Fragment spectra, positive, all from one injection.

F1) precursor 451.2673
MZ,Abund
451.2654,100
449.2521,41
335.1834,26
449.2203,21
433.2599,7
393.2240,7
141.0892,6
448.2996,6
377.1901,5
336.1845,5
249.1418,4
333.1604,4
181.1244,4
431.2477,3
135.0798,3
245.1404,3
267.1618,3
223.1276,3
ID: Ion formula probably C23H40NaO7+. A better scan would help confirm this. Observed at 231 s.

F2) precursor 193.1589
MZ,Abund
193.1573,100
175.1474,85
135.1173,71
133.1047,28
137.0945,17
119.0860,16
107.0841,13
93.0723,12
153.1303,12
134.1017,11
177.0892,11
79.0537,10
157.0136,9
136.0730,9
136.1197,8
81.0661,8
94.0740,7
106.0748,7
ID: Ion C13H21O+, likely [M+H]+ of C13H20O; structure open. A better scan would help confirm this. Observed at 222 s.
Candidates for C13H20O [M+H]+, with the chance of each: Ionone, CC(=O)C=CC1C(C)=CCCC1(C)C, p=0.09 | 1-(3-methyl-6-prop-1-en-2-ylcyclohex-2-en-1-yl)propan-2-one, C=C(C)C1CCC(C)=CC1CC(C)=O, p=0.05 | pseudoionone, CC(=O)C=CC=C(C)CCC=C(C)C, p=0.03 | other, p=0.83
Fragment ions: 79.0537 C6H7+ | 119.0860 C9H11+ (C4H10O lost) | 135.1173 C10H15+ (C3H6O lost) | 175.1474 C13H19+ (H2O lost) | 193.1573 C13H21O+ precursor

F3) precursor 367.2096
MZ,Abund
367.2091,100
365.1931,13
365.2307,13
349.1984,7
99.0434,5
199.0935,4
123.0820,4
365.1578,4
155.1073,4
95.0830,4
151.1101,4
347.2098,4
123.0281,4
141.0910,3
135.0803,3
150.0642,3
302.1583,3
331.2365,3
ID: Ion formula probably C18H32NaO6+. Observed at 228 s.

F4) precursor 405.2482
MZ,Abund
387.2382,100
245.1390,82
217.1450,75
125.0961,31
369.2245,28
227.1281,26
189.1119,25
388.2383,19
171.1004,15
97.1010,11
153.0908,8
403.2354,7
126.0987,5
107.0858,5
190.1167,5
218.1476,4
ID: Ion formula probably C20H37O8+. Observed at 239 s.
Fragment ions: 97.1010 C7H13+ | 107.0858 C8H11+ | 125.0961 C8H13O+ | 153.0908 C9H13O2+ | 171.1004 C9H15O3+ | 189.1119 C9H17O4+ | 227.1281 C12H19O4+ | 369.2245 C20H33O6+ (2 H2O lost) | 387.2382 C20H35O7+ (H2O lost)

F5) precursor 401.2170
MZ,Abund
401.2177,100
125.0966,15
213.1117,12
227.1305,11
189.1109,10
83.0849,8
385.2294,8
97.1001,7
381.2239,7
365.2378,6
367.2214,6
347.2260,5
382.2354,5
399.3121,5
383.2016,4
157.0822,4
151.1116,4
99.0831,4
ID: Ion formula probably C20H33O8+. Observed at 235 s.

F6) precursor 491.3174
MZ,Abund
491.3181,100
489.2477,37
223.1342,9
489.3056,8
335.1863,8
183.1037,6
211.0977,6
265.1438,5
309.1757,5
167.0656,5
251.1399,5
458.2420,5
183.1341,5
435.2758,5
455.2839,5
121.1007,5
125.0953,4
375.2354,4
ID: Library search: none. No confident formula. Fragments with one fitting formula: 121.1007 C9H13+. Observed at 238 s.

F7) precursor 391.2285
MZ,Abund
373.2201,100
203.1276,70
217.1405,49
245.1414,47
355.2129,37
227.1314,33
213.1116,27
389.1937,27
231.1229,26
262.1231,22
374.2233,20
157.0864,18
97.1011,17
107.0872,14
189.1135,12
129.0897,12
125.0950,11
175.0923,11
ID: Ion formula probably C20H33F2O5+. A better scan would help confirm this. Observed at 225 s.

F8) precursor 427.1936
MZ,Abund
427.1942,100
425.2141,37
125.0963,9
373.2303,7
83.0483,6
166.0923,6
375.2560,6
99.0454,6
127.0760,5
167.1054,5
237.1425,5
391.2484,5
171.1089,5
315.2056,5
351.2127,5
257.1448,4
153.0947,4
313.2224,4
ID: Ion formula C19H32NaO9+; adduct and structure open. Another ion of the same compound would help confirm this. Observed at 224 s.

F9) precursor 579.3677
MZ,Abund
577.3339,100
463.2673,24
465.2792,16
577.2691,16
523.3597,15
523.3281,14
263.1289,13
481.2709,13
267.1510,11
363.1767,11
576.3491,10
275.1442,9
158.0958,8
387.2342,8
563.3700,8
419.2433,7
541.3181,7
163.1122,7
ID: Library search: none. No confident formula. Fragments with one fitting formula: 158.0958 C11H12N+. Observed at 244 s.

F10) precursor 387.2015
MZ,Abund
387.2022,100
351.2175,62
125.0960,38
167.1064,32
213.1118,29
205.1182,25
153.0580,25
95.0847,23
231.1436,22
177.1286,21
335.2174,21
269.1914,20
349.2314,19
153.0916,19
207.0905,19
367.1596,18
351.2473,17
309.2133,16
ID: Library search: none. No confident formula. Fragments with one fitting formula: 125.0960 C8H13O+, 95.0847 C7H11+. Observed at 222 s.

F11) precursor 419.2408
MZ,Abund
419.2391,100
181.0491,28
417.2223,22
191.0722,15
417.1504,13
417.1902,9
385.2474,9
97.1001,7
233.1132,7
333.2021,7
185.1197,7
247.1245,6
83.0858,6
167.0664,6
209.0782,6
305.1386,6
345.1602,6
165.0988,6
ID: Ion formula probably C22H36NaO6+. Observed at 227 s.

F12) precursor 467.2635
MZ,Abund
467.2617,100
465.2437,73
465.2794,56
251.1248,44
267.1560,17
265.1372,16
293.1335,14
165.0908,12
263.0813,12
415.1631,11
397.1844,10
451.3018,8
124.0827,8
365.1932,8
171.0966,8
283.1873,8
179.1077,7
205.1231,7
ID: Ion formula probably C25H39O8+. Another ion of the same compound would help confirm this. Observed at 232 s.

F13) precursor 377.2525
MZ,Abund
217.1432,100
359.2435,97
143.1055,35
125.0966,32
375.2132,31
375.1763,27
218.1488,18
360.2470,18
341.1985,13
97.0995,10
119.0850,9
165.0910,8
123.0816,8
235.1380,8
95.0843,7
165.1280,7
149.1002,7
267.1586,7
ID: Ion C19H37O7+, likely [M+H]+ of C19H36O7; structure open. A better scan would help confirm this. Observed at 229 s.
Candidates for C19H36O7 [M+H]+, with the chance of each: CC(C)(CCCCOCCCCC(C)(C)C(=O)OCC(O)CO)C(=O)O (in silico), p=0.08 | CCCC(CCC)(OCC(O)COC(CCC)(CCC)C(=O)O)C(=O)O, p=0.05 | CCCC(CCC)(OCC(CO)OC(CCC)(CCC)C(=O)O)C(=O)O, p=0.03 | other, p=0.84
Fragment ions: 95.0843 C7H11+ | 119.0850 C9H11+ | 125.0966 C8H13O+ | 143.1055 C8H15O2+ | 165.0910 C10H13O2+ | 217.1432 C11H21O4+ | 359.2435 C19H35O6+ (H2O lost)

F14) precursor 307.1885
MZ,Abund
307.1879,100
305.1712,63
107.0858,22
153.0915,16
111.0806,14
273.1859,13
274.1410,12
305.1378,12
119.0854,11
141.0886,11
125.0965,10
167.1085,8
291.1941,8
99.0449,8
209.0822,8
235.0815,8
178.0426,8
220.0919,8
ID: Ion formula probably C16H28NaO4+. This spectrum alone may not be enough to confirm it. Observed at 228 s.

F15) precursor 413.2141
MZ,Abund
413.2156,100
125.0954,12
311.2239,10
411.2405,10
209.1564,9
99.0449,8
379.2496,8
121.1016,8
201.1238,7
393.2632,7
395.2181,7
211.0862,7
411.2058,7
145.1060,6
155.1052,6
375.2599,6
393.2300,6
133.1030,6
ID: Ion formula probably C19H34NaO8+. Another ion of the same compound would help confirm this. Observed at 226 s.

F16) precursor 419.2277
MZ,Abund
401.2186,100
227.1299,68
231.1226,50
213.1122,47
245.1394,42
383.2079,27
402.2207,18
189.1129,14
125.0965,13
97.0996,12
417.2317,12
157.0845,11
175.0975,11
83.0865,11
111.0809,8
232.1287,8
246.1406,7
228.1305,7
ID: Ion formula probably C21H31N4O5+. A better scan would help confirm this. Observed at 236 s.
Fragment ions: 111.0809 C7H11O+ | 125.0965 C8H13O+ | 175.0975 C9H11N4+ | 189.1129 C10H13N4+ | 227.1299 C15H17NO+• | 245.1394 C13H17N4O+ | 383.2079 C21H27N4O3+ (2 H2O lost) | 401.2186 C21H29N4O4+ (H2O lost)

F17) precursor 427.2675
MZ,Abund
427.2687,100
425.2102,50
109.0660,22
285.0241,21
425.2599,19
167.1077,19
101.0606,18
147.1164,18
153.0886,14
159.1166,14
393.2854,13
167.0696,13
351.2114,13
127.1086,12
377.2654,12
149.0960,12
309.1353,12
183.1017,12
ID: Ion formula probably C23H39O7+. A better scan would help confirm this. Observed at 230 s.

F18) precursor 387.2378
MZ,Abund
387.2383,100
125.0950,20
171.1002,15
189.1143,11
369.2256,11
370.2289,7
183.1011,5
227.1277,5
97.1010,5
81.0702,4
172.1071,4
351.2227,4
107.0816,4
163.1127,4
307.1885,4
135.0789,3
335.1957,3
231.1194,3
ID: Ion formula probably C20H35O7+. Observed at 238 s.

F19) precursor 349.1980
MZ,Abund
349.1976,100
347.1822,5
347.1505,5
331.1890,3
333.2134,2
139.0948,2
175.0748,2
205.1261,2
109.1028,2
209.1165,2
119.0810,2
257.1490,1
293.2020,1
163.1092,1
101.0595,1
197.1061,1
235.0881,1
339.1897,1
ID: Ion formula probably C18H30NaO5+. A better scan would help confirm this. Observed at 231 s.

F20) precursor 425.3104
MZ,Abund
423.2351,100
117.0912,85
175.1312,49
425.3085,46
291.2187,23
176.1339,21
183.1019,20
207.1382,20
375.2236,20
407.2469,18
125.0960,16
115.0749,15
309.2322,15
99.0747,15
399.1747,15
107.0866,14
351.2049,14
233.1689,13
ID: Ion formula probably C21H45O8+. Observed at 235 s.

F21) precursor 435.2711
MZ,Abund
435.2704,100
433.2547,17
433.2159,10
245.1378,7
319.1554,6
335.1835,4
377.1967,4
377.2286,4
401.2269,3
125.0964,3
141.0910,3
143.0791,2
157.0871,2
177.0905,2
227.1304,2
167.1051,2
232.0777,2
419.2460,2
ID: Ion formula probably C23H40NaO6+. A better scan would help confirm this. Observed at 235 s.

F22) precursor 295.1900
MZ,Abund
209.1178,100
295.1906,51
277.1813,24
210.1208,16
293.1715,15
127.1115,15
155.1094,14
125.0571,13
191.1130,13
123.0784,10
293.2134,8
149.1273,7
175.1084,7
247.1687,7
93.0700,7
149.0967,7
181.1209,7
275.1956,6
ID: Ion formula C17H27O4+; adduct and structure open. Observed at 219 s.

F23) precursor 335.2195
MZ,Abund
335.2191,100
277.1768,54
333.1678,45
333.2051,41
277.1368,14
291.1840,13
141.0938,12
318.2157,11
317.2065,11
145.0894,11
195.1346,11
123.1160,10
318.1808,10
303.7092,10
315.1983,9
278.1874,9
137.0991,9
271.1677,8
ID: Ion formula probably C18H32NaO4+. A better scan would help confirm this. Observed at 225 s.

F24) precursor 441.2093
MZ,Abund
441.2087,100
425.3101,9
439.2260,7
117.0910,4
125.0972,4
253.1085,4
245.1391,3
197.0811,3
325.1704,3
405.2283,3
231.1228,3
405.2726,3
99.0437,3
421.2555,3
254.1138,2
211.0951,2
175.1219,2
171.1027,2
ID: Ion formula probably C20H34NaO9+. Another ion of the same compound would help confirm this. Observed at 233 s.

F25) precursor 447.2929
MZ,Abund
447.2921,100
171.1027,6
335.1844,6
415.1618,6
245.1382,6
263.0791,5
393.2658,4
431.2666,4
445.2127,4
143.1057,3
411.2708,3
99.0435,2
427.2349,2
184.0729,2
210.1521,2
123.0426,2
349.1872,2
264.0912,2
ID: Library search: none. No confident formula. Losses from the precursor: 2 H2O to 411.2708. Observed at 232 s.
